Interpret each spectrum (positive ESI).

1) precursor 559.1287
223.0453  5 C14H9NS+•
224.0499  6
225.0492  6
356.0635  5
357.0562  9
556.5782  11
557.5848  12
559.1280  100 precursor
Interpretation: Tentative composition C26H25ClN6NaO3S+. This scan alone may not settle the call. It comes off at 301 s.
Structure candidates for C26H25ClN6O3S [M+Na]+, most likely first: N#CCCN(C1CCCC1)S(=O)(=O)c1ccc(Nc2ncc3c(n2)-c2ccc(Cl)cc2NC(=O)C3)cc1 0.08; [C-]#[N+]CCN(C1CCCC1)S(=O)(=O)c1ccc(Nc2ncc3c(n2)-c2ccc(Cl)cc2NC(=O)C3)cc1 0.03; none of these 0.89

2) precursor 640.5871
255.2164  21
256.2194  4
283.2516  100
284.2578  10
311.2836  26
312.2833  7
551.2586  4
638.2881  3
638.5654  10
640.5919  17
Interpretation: Tentative composition C39H78NO5+. It comes off at 306 s.

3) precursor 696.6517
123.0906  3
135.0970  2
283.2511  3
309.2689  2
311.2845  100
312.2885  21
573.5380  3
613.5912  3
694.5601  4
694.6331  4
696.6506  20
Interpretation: Tentative composition C43H86NO5+. This scan alone may not settle the call. It comes off at 324 s.

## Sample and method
Mass spectrometer: impact HD
Study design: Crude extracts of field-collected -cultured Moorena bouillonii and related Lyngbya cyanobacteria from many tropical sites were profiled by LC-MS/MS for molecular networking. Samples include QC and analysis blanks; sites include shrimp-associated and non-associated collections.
Run type: blank
Project: Moorena bouillonii extracts
Keywords: Cyanobacterium, Moorena bouillonii
